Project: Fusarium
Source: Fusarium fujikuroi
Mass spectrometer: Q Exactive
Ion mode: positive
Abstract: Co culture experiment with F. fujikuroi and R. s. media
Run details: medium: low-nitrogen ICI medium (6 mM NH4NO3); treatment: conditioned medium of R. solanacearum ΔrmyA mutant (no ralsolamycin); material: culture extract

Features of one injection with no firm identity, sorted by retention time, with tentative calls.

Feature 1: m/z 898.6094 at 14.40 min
TOP (>70%): 89.0606 [C4H9O2+]. HIGH (30-70%): 133.0863 [C6H13O3+]. MID (10-30%): 71.0866 [C5H11+], 85.1020 [C6H13+], 87.0449 [C4H7O2+], 247.2054, 291.2318 [C19H31O2+]. LOW (<10%): 73.0659 [C4H9O+], 90.0641, 121.0650 [C8H9O+], 131.0714 [C6H11O3+], 135.0810 [C9H11O+], 147.0805 [C10H11O+], 149.0968 [C10H13O+], 165.0911 [C10H13O2+], 177.1126 [C8H17O4+], 177.1273, 248.2100, 292.2365.
Annotation: Tentatively CCCCCCCCCc1ccc(OCCOCCOCCOCCOCCOCCOCCOCCOCCOCCOCCOCCOCCOCCOCCO)cc1 or a related isomer (C45H84O16, [M+NH4]+).
Candidates for C45H84O16 [M+NH4]+, with the chance of each: CCCCCCCCCc1ccc(OCCOCCOCCOCCOCCOCCOCCOCCOCCOCCOCCOCCOCCOCCOCCO)cc1 39%; CCC(C)CCC(CC)c1ccc(OCCOCCOCCOCCOCCOCCOCCOCCOCCOCCOCCOCCOCCOCCOCCO)cc1 4%; none of these 57%

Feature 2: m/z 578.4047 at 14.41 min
TOP (>70%): 337.2526. HIGH (30-70%): 76.0403 [C2H6NO2+], 146.1177 [C7H16NO2+], 319.2425, 335.2373, 412.2852 [C23H40O6+•]. MID (10-30%): 71.0864 [C5H11+], 87.0451 [C4H7O2+], 89.0608, 90.0921 [C4H12NO+], 100.1129 [C6H14N+], 105.0707 [C8H9+], 115.0757 [C6H11O2+], 133.0864, 158.0812 [C7H12NO3+], 159.1168 [C12H15+], 185.1328 [C14H17+], 199.1487 [C15H19+], 209.1330 [C16H17+], 213.1638 [C16H21+], 227.1434 [C16H19O+], 317.2261 [C24H29+], 336.2402, 338.2558, 353.2474, 410.2696 [C23H38O6+•], 413.2866, 428.2768 [C23H40O7+•], 430.2949, 482.3622 [C28H50O6+•]. LOW (<10%): 211.1482 [C16H19+], 227.1797 [C17H23+], 229.1597 [C16H21O+], 320.2448, 355.2618, 483.3653.
Annotation: Ion C33H56NO7+, likely [M+H]+ of C33H55NO7; structure open. Class: Steroids and steroid derivatives. A better scan would help confirm this.

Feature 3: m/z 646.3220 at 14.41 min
TOP (>70%): 149.0600 [C9H9O2+], 163.1117 [C11H15O+], 407.1699 [C21H27O8+]. HIGH (30-70%): 107.0498 [C7H7O+], 177.0550 [C10H9O3+], 205.1227 [C13H17O2+], 323.1140 [C16H19O7+], 527.2286 [C29H35O9+]. MID (10-30%): 89.0605 [C4H9O2+], 100.1128, 101.0605 [C5H9O2+], 115.0756 [C6H11O2+], 191.1067 [C12H15O2+], 213.1268, 379.1786 [C23H25NO4+•], 408.1742, 528.2297. LOW (<10%): 57.0709 [C4H9+], 59.0502 [C3H7O+], 73.0658 [C4H9O+], 83.0498 [C5H7O+], 83.0864 [C6H11+], 87.0451 [C4H7O2+], 90.0923, 133.0862 [C6H13O3+], 164.1154, 173.0963 [C12H13O+], 206.1231, 211.1112, 233.1157, 241.1230 [C16H17O2+], 318.1479, 324.1129, 380.1803, 540.3624, 583.2841.
Annotation: Tentative composition C34H48NO11+.

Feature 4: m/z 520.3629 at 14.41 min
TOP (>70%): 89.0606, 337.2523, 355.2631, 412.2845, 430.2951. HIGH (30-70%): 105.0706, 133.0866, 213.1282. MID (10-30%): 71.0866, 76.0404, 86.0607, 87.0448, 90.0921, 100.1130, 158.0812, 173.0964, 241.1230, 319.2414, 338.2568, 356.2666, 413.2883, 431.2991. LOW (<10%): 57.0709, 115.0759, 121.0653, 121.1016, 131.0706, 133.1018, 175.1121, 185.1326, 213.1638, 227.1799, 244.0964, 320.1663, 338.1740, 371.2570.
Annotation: Small ions: 133.1018 C10H13+, 133.0866 C6H13O3+, 131.0706 C6H11O3+, 121.1016 C9H13+, 121.0653 C8H9O+, 115.0759 C6H11O2+, 105.0706 C8H9+, 100.1130 C6H14N+, 90.0921 C4H12NO+, 89.0606 C4H9O2+, 87.0448 C4H7O2+, 86.0607 C4H8NO+.

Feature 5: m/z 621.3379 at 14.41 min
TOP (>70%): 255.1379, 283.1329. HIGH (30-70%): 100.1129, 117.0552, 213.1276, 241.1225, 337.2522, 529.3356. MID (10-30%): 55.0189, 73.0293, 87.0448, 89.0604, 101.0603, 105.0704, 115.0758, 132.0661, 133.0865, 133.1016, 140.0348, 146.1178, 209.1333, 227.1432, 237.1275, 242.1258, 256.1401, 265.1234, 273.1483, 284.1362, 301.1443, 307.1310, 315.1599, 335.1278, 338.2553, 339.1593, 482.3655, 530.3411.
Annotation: Small ions: 146.1178 C7H16NO2+, 140.0348 C6H6NO3+, 133.1016 C10H13+, 133.0865 C6H13O3+, 132.0661 C5H10NO3+, 117.0552 C5H9O3+, 115.0758 C6H11O2+, 105.0704 C8H9+, 101.0603 C5H9O2+, 100.1129 C6H14N+, 89.0604 C4H9O2+, 87.0448 C4H7O2+, 73.0293 C3H5O2+.

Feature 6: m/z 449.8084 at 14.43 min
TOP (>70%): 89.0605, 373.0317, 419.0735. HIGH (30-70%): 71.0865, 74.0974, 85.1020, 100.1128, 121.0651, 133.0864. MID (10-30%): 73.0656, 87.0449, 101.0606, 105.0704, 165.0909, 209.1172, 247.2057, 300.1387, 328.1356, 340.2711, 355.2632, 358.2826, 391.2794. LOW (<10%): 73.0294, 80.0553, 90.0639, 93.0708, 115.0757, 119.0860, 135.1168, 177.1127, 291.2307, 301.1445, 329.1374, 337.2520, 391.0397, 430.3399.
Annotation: Small ions: 133.0864 C6H13O3+, 121.0651 C8H9O+, 115.0757 C6H11O2+, 105.0704 C8H9+, 101.0606 C5H9O2+, 100.1128 C6H14N+, 89.0605 C4H9O2+, 87.0449 C4H7O2+, 85.1020 C6H13+, 74.0974 C4H12N+, 73.0656 C4H9O+.

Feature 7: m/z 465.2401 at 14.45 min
TOP (>70%): 227.0834 [C12H16ClO2+]. HIGH (30-70%): 135.0809 [C9H11O+]. MID (10-30%): 228.0868, 229.0804. LOW (<10%): 57.0709, 71.0866 [C5H11+], 85.1020, 89.0606, 90.0923, 107.0498, 115.0758 [C6H11O2+], 136.0841, 173.0965, 209.1167, 279.1958, 318.1498, 335.2390, 337.2524 [C24H33O+], 338.2558, 355.2635 [C24H35O2+], 356.2664, 427.3209, 428.3252.
Annotation: Tentatively CCCCOCC(O)COc1ccc(C(C)(C)c2ccc(OCC(O)CCl)c(C)c2)cc1 or a related isomer (C26H37ClO5, [M+H]+). Class: Benzene and substituted derivatives.

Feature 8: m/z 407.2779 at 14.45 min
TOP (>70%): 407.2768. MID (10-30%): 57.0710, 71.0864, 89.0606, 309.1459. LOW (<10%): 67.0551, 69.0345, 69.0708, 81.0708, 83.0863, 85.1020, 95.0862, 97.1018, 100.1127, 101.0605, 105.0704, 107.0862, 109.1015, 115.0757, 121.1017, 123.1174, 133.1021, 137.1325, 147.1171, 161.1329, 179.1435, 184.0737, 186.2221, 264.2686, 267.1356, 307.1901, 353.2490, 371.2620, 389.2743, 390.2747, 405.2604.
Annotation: Neutral losses: 3 H2O to 353.2490. Small ions: 161.1329 C12H17+, 147.1171 C11H15+, 137.1325 C10H17+, 133.1021 C10H13+, 123.1174 C9H15+, 121.1017 C9H13+, 115.0757 C6H11O2+, 109.1015 C8H13+, 107.0862 C8H11+, 105.0704 C8H9+, 101.0605 C5H9O2+, 100.1127 C6H14N+, 97.1018 C7H13+, 95.0862 C7H11+, 89.0606 C4H9O2+, 85.1020 C6H13+, 83.0863 C6H11+, 81.0708 C6H9+, 71.0864 C5H11+, 69.0708 C5H9+, 67.0551 C5H7+.

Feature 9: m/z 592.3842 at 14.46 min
TOP (>70%): 442.2950 [C27H40NO4+]. HIGH (30-70%): 148.0607 [C5H10NO4+], 267.1358, 310.3102, 337.2526 [C24H33O+], 355.2634 [C24H35O2+]. MID (10-30%): 73.0295 [C3H5O2+], 89.0608, 100.1128 [C6H14N+], 309.3258, 319.2427 [C24H31+], 327.3377, 338.2559, 418.1616, 436.1732, 443.2990, 484.3056 [C26H44O8+•], 502.3130. LOW (<10%): 73.0657 [C4H9O+], 87.0446 [C4H7O2+], 90.0922 [C4H12NO+], 101.0603 [C5H9O2+], 106.0503 [C3H8NO3+], 115.0758 [C6H11O2+], 117.0548 [C5H9O3+], 133.0862, 213.1646, 356.2661, 362.1716, 388.1503, 396.2888, 406.1610, 424.2844, 460.3045, 485.3060, 486.3202.
Annotation: Ion C33H54NO8+, likely [M+H]+ of C33H53NO8; structure open.

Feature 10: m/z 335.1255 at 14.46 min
TOP (>70%): 335.1253 [C19H20NaO4+ (precursor)]. MID (10-30%): 67.0553 [C5H7+], 81.0707 [C6H9+], 95.0863 [C7H11+], 105.0707 [C8H9+], 109.1019 [C8H13+], 121.0652 [C8H9O+]. LOW (<10%): 57.0710 [C4H9+], 59.0501 [C3H7O+], 69.0709 [C5H9+], 71.0865 [C5H11+], 83.0864 [C6H11+], 89.0605, 91.0550 [C7H7+], 93.0707 [C7H9+], 97.1016 [C7H13+], 100.1132, 101.0602 [C5H9O2+], 107.0861 [C8H11+], 113.0584 [C4H10NaO2+], 115.0757 [C6H11O2+], 119.0863 [C9H11+], 121.1016 [C9H13+], 123.1174 [C9H15+], 133.1013 [C10H13+], 135.1175 [C10H15+], 137.1335, 147.1173 [C11H15+], 149.1332 [C11H17+], 159.1169 [C12H15+], 161.1326 [C12H17+], 187.1121 [C13H15O+], 188.1155, 217.1229 [C14H17O2+], 279.2327, 280.2349.
Annotation: [M+Na]+ of C19H20O4; probably Benzyl butyl phthalate, CCCCOC(=O)c1ccccc1C(=O)OCc1ccccc1 or a near isomer. Class: Benzene and substituted derivatives. Another ion of the same compound would help confirm this.

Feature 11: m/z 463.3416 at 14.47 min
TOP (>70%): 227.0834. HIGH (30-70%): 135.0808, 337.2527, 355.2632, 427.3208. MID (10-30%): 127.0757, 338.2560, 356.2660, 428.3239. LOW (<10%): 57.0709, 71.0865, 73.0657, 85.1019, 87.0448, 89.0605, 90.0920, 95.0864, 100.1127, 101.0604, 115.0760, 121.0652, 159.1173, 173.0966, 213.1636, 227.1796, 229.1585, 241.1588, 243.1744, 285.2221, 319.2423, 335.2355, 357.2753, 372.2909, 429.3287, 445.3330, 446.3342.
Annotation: Ion C28H47O5+, likely [M+H]+ of C28H46O5; structure open.

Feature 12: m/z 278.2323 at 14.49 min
TOP (>70%): 87.0449 [C4H7O2+], 219.1745. MID (10-30%): 220.1779. LOW (<10%): 57.0710 [C4H9+], 67.0552 [C5H7+], 71.0865 [C5H11+], 81.0708 [C6H9+], 88.0482, 93.0707, 95.0863 [C7H11+], 107.0860, 109.1017 [C8H13+], 121.1016, 123.1173, 135.1170, 137.1330, 149.0236, 149.0811 [C6H13O4+], 149.1328, 163.1118, 222.1489, 235.1697, 261.1851.
Annotation: Tentative composition C14H32NO4+. Another ion of the same compound would help confirm this.

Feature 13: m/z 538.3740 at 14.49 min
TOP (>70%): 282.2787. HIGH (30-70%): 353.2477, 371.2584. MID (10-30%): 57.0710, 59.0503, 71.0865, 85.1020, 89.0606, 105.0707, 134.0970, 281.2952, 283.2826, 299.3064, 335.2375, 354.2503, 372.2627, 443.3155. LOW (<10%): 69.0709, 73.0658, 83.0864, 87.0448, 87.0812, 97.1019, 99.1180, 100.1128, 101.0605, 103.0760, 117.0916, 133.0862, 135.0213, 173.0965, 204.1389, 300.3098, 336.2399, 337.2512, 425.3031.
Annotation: Ion C30H52NO7+, likely [M+NH4]+ of C30H48O7; structure open.

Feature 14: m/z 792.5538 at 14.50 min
TOP (>70%): 184.0738 [C5H15NO4P+], 651.5342. HIGH (30-70%): 57.0710 [C4H9+], 67.0553 [C5H7+], 71.0866 [C5H11+], 79.0553 [C6H7+], 81.0708 [C6H9+], 85.1019 [C6H13+], 91.0550 [C7H7+], 93.0707 [C7H9+], 95.0863 [C7H11+], 109.1016 [C8H13+]. MID (10-30%): 69.0709 [C5H9+], 83.0865 [C6H11+], 86.0606 [C4H8NO+], 97.1021 [C7H13+], 105.0705 [C8H9+], 107.0866 [C8H11+], 111.1170 [C8H15+], 117.0704 [C9H9+], 119.0861 [C9H11+], 121.1014 [C9H13+], 123.1171 [C9H15+], 131.0859 [C10H11+], 133.1017 [C10H13+], 145.1014 [C11H13+], 159.1170 [C12H15+], 185.0771, 341.3065 [C21H41O3+], 354.2792, 652.5366, 653.5436. LOW (<10%): 89.0603, 173.1322 [C13H17+], 267.2675, 385.2732 [C18H42O6P+].
Annotation: Tentative composition C45H79NO8P+. Class: Glycerophospholipids.

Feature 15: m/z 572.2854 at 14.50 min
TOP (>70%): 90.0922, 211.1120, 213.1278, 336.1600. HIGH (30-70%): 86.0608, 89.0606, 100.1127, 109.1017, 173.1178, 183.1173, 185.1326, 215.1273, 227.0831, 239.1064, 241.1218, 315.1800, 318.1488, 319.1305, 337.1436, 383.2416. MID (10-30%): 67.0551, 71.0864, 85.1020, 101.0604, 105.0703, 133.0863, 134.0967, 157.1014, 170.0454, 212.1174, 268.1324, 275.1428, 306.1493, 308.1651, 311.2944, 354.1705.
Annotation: Small ions: 173.1178 C9H17O3+, 157.1014 C12H13+, 134.0967 C9H12N+, 133.0863 C6H13O3+, 109.1017 C8H13+, 105.0703 C8H9+, 101.0604 C5H9O2+, 100.1127 C6H14N+, 90.0922 C4H12NO+, 89.0606 C4H9O2+, 86.0608 C4H8NO+, 85.1020 C6H13+, 71.0864 C5H11+, 67.0551 C5H7+.

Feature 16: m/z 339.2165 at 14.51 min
TOP (>70%): 223.1330 [C13H19O3+], 339.2169 [C19H31O5+ (precursor)]. HIGH (30-70%): 169.0861 [C9H13O3+]. MID (10-30%): 224.1364. LOW (<10%): 71.0866 [C5H11+], 81.0706, 83.0864 [C6H11+], 95.0862, 101.0603, 105.0703, 123.0810, 125.0967 [C8H13O+], 151.0755 [C9H11O2+], 170.0892, 239.1645 [C14H23O3+], 269.1385 [C14H21O5+ (loss of C5H10)], 299.0617, 300.0627, 311.2224.
Annotation: Ion C19H31O5+, likely [M+H]+ of C19H30O5; structure open.
